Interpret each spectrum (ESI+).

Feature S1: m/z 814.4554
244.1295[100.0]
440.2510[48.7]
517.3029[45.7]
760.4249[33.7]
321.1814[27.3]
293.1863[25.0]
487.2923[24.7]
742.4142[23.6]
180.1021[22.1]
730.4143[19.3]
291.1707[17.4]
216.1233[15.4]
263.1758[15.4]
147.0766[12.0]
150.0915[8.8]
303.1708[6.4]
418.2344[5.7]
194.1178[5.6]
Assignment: C37H64N7O13+; most likely C37H63N7O13 as [M+H]+. No structure assigned. This scan alone may not settle the call. (p = 0.73). Elutes at 379 s.
Assigned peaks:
  147.0766 C5H11N2O3+
  150.0915 C9H12NO+
  180.1021 C10H14NO2+
  194.1178 C11H16NO2+
  263.1758 C15H23N2O2+
  291.1707 C16H23N2O3+
  293.1863 C16H25N2O3+
  303.1708 C17H23N2O3+
  730.4143 C36H56N7O9+
  742.4142 C37H56N7O9+
  760.4249 C37H58N7O10+

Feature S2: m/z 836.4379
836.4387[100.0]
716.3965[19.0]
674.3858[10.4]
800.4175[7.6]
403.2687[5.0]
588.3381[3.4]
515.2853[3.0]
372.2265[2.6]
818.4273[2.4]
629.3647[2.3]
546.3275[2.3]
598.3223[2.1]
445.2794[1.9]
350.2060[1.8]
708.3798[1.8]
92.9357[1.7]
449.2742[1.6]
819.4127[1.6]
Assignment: Best ion formula, uncertain: C37H63N7NaO13+. This ion alone may not settle the call. (p = 0.72). Elutes at 381 s.
Assigned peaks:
  350.2060 C17H25N7Na+
  598.3223 C30H48NO11+
  818.4273 C37H61N7NaO12+
  819.4127 C37H60N6NaO13+
  836.4387 precursor

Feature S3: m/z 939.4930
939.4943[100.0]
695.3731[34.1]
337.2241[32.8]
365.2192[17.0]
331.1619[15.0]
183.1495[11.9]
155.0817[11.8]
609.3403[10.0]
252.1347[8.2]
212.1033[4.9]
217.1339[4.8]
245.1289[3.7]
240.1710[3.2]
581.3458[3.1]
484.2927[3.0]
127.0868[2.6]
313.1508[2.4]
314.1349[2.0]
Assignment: C45H67N10O12+; most likely C45H66N10O12 as [M+H]+. No structure assigned. (p = 0.90). Elutes at 374 s.
Assigned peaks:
  127.0868 C6H11N2O+
  155.0817 C7H11N2O2+
  183.1495 C10H19N2O+
  212.1033 C9H14N3O3+
  217.1339 C13H17N2O+
  240.1710 C12H22N3O2+
  245.1289 C14H17N2O2+
  252.1347 C12H18N3O3+
  331.1619 C14H19N8O2+
  365.2192 C19H25N8+
  939.4943 precursor

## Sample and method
Source: Bifidobacterium longum
Acquired on: Orbitrap Fusion Lumos
Preparation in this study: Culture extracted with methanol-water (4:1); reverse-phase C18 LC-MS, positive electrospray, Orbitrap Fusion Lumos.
Extract: methanol-water (4:1)
Method: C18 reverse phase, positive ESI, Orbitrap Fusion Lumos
Material: culture
Time: 8 hours
Treatment: cholic acid and deoxycholic acid without GR-7
Data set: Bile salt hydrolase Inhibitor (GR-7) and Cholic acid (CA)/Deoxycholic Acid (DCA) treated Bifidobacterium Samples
